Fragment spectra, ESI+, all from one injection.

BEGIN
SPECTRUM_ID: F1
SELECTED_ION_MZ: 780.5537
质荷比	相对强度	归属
184.0736	9999
780.5528	4743	C42H80NNaO8P+ (precursor)
146.9816	3149	C2H5NaO4P+
721.4794	2394	C39H71NaO8P+ (C3H9N lost)
597.4844	2040
575.5043	1583
598.4908	1474
722.4758	1315
86.0961	748	C5H12N+
576.5137	589
599.4943	531
125.0018	446
END
Best ion formula, uncertain: C42H80NNaO8P+. Class: Glycerophospholipids. Estimated probability 0.62. Retention time: 433 s.

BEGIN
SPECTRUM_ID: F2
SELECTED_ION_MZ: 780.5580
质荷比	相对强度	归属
184.0727	9999
780.5521	3181	C42H80NNaO8P+ (precursor)
146.9810	3049	C2H5NaO4P+
721.4753	1977	C39H71NaO8P+ (C3H9N lost)
597.4873	1531
575.5073	948
722.4781	861
598.4851	856
185.0791	424
576.4999	368
86.0971	339
478.3306	294
124.9988	271
502.3304	271
599.4936	261
164.9921	197
263.2448	190
723.4788	186
END
Best ion formula, uncertain: C42H80NNaO8P+. Class: Glycerophospholipids. Estimated probability 0.62. Retention time: 459 s.

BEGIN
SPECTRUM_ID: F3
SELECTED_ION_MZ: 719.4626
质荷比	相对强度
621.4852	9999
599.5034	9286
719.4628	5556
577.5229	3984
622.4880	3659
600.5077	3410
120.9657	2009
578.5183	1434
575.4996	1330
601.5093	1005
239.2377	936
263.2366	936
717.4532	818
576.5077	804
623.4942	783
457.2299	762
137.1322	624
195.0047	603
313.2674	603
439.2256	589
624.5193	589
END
Ion C39H69NaO8P+, likely [M+Na]+ of C39H69O8P; structure open. Retention time: 494 s.

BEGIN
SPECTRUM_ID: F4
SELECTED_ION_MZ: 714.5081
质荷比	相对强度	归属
599.5033	9999
600.5084	4404
621.4916	4375
577.5176	2600	C37H69O4+
575.5062	1526
263.2342	1389
123.1168	1095	C9H15+
601.5139	806
121.1038	659
602.5186	638
149.1313	610	C11H17+
337.2671	583
135.1169	545	C10H15+
95.0842	523
576.5101	512
93.0692	485	C7H9+
81.0708	463
155.0088	431
END
Best ion formula, uncertain: C39H73NO8P+. Estimated probability 0.86. Retention time: 513 s.

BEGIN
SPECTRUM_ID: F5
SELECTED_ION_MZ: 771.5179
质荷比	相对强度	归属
337.2737	9999	C21H37O3+
195.0035	3774	C3H9NaO6P+
184.0734	2680	C9H12O4+•
338.2774	2264
769.4996	1010
575.5035	793
597.4865	668
599.5026	656
339.2817	482
598.4887	431
263.2389	410
196.0044	350
601.5149	327
95.0854	326
735.4914	322
146.9816	314
758.5721	260
629.5569	240
721.4740	225
576.5065	220
600.5084	211
768.5164	209
END
Best ion formula, uncertain: C40H77NaO10P+. This ion alone may not settle the call. Estimated probability 0.51. Retention time: 531 s.

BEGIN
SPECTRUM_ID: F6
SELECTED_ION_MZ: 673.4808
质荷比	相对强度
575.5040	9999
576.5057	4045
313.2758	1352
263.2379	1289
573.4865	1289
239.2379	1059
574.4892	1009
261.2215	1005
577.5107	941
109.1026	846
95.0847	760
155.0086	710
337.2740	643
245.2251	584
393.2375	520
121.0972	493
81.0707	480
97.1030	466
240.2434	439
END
Fragments with one fitting formula: 95.0847 C7H11+. No formula scored well. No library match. Retention time: 542 s.

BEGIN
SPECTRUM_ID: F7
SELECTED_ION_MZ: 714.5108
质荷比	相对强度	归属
599.5045	9999
621.4850	3701	C34H70O7P+ (C5H3NO lost)
600.5084	3154
577.5228	1958
575.5011	1666
263.2347	1372
601.5084	873
137.1356	769
304.2649	745
337.2747	731	C21H37O3+
120.9630	686
578.5208	682
599.4290	554
576.5060	544
109.1017	509	C8H13+
622.4935	399
439.2266	384
175.1483	364
107.0844	357
457.2334	357
245.2246	340
95.0854	333
END
Best ion formula, uncertain: C39H73NO8P+. Estimated probability 0.86. Retention time: 544 s.

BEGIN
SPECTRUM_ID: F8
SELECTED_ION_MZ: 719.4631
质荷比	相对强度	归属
621.4850	9999	C39H66NaO4+ (H3PO4 lost)
575.5040	8046
599.5046	5620
719.4619	4338	C39H69NaO8P+ (precursor)
576.5094	4160
622.4886	3034
600.5082	2900
577.5195	2102	C37H69O4+
120.9656	1860
623.4894	1211
263.2340	1090
601.5117	1038
457.2349	972	C23H38O7P+
578.5241	930
439.2231	767
95.0858	671	C7H11+
123.1174	637	C9H15+
337.2741	614	C21H37O3+
239.2343	587
306.2826	555
313.2721	528	C19H37O3+
717.4470	518
END
Best ion formula, uncertain: C39H69NaO8P+. Estimated probability 0.64. Retention time: 559 s.

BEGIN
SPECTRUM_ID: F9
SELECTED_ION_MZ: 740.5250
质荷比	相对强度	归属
603.5347	9999	C39H71O4+
306.2802	3855
604.5400	2409
307.2828	948
599.5058	947
737.6168	768
184.0722	746	C5H15NO4P+
461.1981	736
263.2365	655
600.5114	606	C35H71NO4P+
337.2754	485
738.5114	467
267.2688	443	C18H35O+
109.1022	367
738.6246	293
95.0849	284
601.5148	284
338.2752	280
597.4801	276
151.1502	246
123.1160	227
695.4650	195
END
Best ion formula, uncertain: C41H75NO8P+. Class: Glycerophospholipids. Estimated probability 0.84. Retention time: 561 s.

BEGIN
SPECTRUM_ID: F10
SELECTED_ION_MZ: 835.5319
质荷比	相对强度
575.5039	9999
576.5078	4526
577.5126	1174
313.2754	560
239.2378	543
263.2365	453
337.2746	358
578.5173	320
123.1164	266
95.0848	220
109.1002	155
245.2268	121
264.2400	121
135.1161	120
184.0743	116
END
Tentatively the lipid PI 34:2 (C43H79O13P, [M+H]+). Estimated probability 0.64. Retention time: 577 s.

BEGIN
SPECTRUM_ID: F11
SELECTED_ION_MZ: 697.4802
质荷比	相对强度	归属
599.5042	9999	C39H67O4+ (H3PO4 lost)
575.5039	4357
597.4860	4345	C39H65O4+ (H5O4P lost)
600.5071	3855
695.4623	2683
337.2738	2060	C21H37O3+
263.2367	1882
598.4884	1677
576.5075	1604
601.5142	1527	C39H69O4+ (HO4P lost)
120.9663	1242
245.2266	931	C18H29+
95.0856	653	C7H11+
137.1319	538	C10H17+
155.0077	532
109.1009	510	C8H13+
123.1176	419
135.1131	418
338.2773	401
264.2408	392
151.1488	384
81.0700	379
END
Ion C39H70O8P+, likely [M+H]+ of C39H69O8P; structure open. Class: Glycerophospholipids. Estimated probability 0.89. Retention time: 585 s.

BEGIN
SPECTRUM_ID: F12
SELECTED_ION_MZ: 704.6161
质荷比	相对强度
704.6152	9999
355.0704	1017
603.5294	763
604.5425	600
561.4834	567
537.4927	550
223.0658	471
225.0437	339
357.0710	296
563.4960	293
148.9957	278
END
The ion is C42H83NNaO5+. This ion alone may not settle the call. Retention time: 602 s.

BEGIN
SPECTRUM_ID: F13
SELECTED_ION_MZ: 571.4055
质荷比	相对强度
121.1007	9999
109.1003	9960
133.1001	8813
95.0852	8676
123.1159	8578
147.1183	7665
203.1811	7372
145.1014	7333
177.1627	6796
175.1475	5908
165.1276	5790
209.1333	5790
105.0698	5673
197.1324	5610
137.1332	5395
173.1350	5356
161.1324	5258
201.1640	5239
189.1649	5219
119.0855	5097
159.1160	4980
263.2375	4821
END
Fragments with one fitting formula: 165.1276 C11H17O+, 161.1324 C12H17+, 159.1160 C12H15+, 145.1014 C11H13+, 133.1001 C10H13+, 123.1159 C9H15+, 121.1007 C9H13+, 119.0855 C9H11+, 109.1003 C8H13+, 105.0698 C8H9+, 95.0852 C7H11+. No formula scored well. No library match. Retention time: 604 s.

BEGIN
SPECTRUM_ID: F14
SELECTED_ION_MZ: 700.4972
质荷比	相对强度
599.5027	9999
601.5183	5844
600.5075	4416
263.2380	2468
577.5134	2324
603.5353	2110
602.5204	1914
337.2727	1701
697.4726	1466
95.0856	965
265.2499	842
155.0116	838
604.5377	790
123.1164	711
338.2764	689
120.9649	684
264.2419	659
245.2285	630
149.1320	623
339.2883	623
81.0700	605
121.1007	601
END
Fragments with one fitting formula: 149.1320 C11H17+, 123.1164 C9H15+, 121.1007 C9H13+, 95.0856 C7H11+, 81.0700 C6H9+. No formula scored well. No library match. Retention time: 614 s.

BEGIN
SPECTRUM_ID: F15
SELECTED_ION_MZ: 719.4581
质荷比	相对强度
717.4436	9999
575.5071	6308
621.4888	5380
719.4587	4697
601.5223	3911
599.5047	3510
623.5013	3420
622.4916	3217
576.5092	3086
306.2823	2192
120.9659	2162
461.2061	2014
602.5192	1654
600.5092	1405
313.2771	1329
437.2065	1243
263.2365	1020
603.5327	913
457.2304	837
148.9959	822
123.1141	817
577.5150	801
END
The ion is C39H69NaO8P+. Retention time: 616 s.

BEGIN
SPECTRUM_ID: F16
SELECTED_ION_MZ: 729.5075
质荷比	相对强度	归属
575.5023	9999
313.2737	5405	C19H37O3+
337.2741	3764	C21H37O3+
576.5078	2717
600.5067	1855	C39H68O4+•
711.4937	1396	C40H72O8P+ (H2O lost)
314.2774	1276
337.1690	1017
239.2359	815	C16H31O+
338.2769	752
589.5161	634	C38H69O4+
629.5574	590
195.0054	564	C5H8O6P+
245.2264	530	C18H29+
599.5031	496	C39H67O4+
155.0105	476	C3H8O5P+
263.2396	456
712.5034	456
575.4300	453	C35H59O6+
601.5208	426	C39H69O4+
95.0855	416	C7H11+
713.5098	413
END
Best ion formula, uncertain: C40H74O9P+. Class: Glycerophospholipids. Estimated probability 0.75. Retention time: 618 s.

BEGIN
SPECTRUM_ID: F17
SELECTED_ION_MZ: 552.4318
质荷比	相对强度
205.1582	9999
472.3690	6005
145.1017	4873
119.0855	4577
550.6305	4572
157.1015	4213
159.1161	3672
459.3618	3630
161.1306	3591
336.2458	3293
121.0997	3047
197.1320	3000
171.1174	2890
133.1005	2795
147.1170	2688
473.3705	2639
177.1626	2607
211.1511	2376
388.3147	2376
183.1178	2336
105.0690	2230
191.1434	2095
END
Fragments with one fitting formula: 159.1161 C12H15+, 157.1015 C12H13+, 147.1170 C11H15+, 145.1017 C11H13+, 133.1005 C10H13+, 119.0855 C9H11+, 105.0690 C8H9+. No formula scored well. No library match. Retention time: 621 s.

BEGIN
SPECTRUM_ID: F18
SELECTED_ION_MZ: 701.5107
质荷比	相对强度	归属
575.5031	9999
601.5197	4240	C39H69O4+ (H5O4P lost)
576.5048	4013
602.5211	1623
603.5325	1612	C39H71O4+ (H3PO4 lost)
263.2383	1439
600.5068	1322	C39H68O4+•
337.2729	900	C21H37O3+
577.5104	888
313.2739	887	C19H37O3+
183.0408	836	C5H12O5P+
604.5357	795
239.2384	573
95.0859	555	C7H11+
109.1010	539	C8H13+
339.2897	529	C21H39O3+
155.0113	503
245.2271	437	C18H29+
123.1158	403	C9H15+
265.2520	379
137.1329	310
121.1005	289
END
[M+H]+ of C39H73O8P; a weak lead is 1-palmitoyl-2-linoleoyl-glycero-3-phosphoethanol, CCCCCC=CCC=CCCCCCCCC(=O)OC(COC(=O)CCCCCCCCCCCCCCC)COP(=O)(O)OCC or something close to it. Class: Glycerophospholipids. Estimated probability 0.64. Retention time: 629 s.
Chance of each structure for C39H73O8P [M+H]+: 0.64 1-palmitoyl-2-linoleoyl-glycero-3-phosphoethanol, CCCCCC=CCC=CCCCCCCCC(=O)OC(COC(=O)CCCCCCCCCCCCCCC)COP(=O)(O)OCC; 0.14 CCCCCC=CCC=CCCCCCCCC(=O)OCC(COP(=O)(O)OCC)OC(=O)CCCCCCCCCCCCCCC; 0.04 CCCCCC=CCC=CCCCCCCCCCC(=O)OC(COC(=O)CCCCCCCCCCCCC)COP(=O)(O)OCC; 0.03 CCCCCCCC=CCCCCCCCC(=O)OCC(COP(=O)(O)OCC)OC(=O)CCCCCCCC=CCCCCCCC; 0.15 other

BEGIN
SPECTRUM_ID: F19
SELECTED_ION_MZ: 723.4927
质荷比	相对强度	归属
723.4941	9999	C39H73NaO8P+ (precursor)
148.9968	9643	C2H7NaO4P+
597.4842	6806
575.5046	3938
598.4894	3166
623.5016	2771
601.5216	2629
576.5074	2058
599.4974	1988	C37H68NaO4+
721.4783	1380
467.2553	1229
602.5212	1214
624.5027	1153
603.5365	965
600.5102	955
167.0076	893	C2H9NaO5P+
263.2382	853
625.5143	795	C39H70NaO4+ (H3PO4 lost)
577.5159	712
120.9648	710
622.4873	640
461.2613	572	C21H43NaO7P+
END
[M+Na]+ of C39H73O8P; a weak lead is CCCCCC=CCC=CCCCCCCCC(=O)OCC(COP(=O)(O)OCC)OC(=O)CCCCCCCCCCCCCCC or something close to it. Class: Glycerophospholipids. Estimated probability 0.52. Retention time: 630 s.
Chance of each structure for C39H73O8P [M+Na]+: 0.30 1-palmitoyl-2-linoleoyl-glycero-3-phosphoethanol, CCCCCC=CCC=CCCCCCCCC(=O)OC(COC(=O)CCCCCCCCCCCCCCC)COP(=O)(O)OCC; 0.20 CCCCCC=CCC=CCCCCCCCC(=O)OCC(COP(=O)(O)OCC)OC(=O)CCCCCCCCCCCCCCC; 0.04 CCCCCC=CCC=CCCCCCCCC(=O)OC(COC(=O)C(C)CCCCCCCCCCCCC)COP(=O)(O)OCC; 0.46 other

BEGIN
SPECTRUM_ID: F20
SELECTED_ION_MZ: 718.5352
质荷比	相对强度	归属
575.5039	9999
148.9971	5878
306.2798	5668	C20H36NO+
597.4849	4450	C32H70O7P+
601.5195	4211
576.5101	3693
623.5005	3293	C34H72O7P+ (C5H5NO lost)
621.4844	2379	C34H70O7P+ (C5H7NO lost)
599.5038	2020
461.2040	1494
120.9669	1340
602.5265	1168	C35H73NO4P+
307.2845	1139
282.2793	1090	C18H36NO+
624.5076	1009	C37H71NO4P+ (C2H6O4 lost)
437.2007	898
600.5110	875	C35H71NO4P+
263.2373	807
622.4792	716	C33H69NO7P+ (C6H8O lost)
603.5351	693
577.5142	687
467.2510	684
END
Best ion formula, uncertain: C39H77NO8P+. Estimated probability 0.51. Retention time: 632 s.

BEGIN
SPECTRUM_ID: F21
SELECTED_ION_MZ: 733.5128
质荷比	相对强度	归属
575.5043	9999
576.5071	4421
577.5103	1667
263.2387	806
155.0115	679
313.2755	578
589.5162	556
337.2729	539	C21H37O3+
239.2353	495	C16H31O+
95.0850	451	C7H11+
393.2424	437	C26H33O3+
338.2745	388
474.3810	358
575.4371	355
433.2312	344
339.1620	341
314.2748	330
575.4035	308
712.4934	286
731.4577	231
377.1438	220
337.1725	212
END
Best ion formula, uncertain: C41H75NaO7P+. This ion alone may not settle the call. Estimated probability 0.67. Retention time: 637 s.

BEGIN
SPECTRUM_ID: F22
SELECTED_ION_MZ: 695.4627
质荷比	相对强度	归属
575.5035	9999
597.4866	8935	C37H66NaO4+ (H3PO4 lost)
695.4606	5380	C37H69NaO8P+ (precursor)
576.5082	3881
601.5186	3730
599.5022	3452	C37H68NaO4+ (HO4P lost)
598.4907	3308
120.9651	1684
600.5070	1367
263.2366	1266
577.5141	915
337.2773	903
95.0853	789	C7H11+
602.5247	723
439.2215	694	C21H37NaO6P+
137.1337	581
433.2298	545	C19H39NaO7P+
123.1168	522	C9H15+
339.2913	505
239.2351	501	C16H31O+
138.9754	448
313.2747	436	C19H37O3+
END
The ion is C37H69NaO8P+. Class: Glycerophospholipids. Estimated probability 0.98. Retention time: 654 s.

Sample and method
Instrument: maXis
Study design: Untargeted LC-MS/MS metabolomics of non-fermented liquid foods and beverages such as sauces, juices, milks and sodas, from the Global FoodOmics project. Samples are ethanol extracts of diverse food items, with blanks and a standard mix as controls.
Sample: method: C18 RP-UHPLC, positive mode, maXis Impact; run type: blank
Data set: GFOP - Food - Plate8 normalLQ
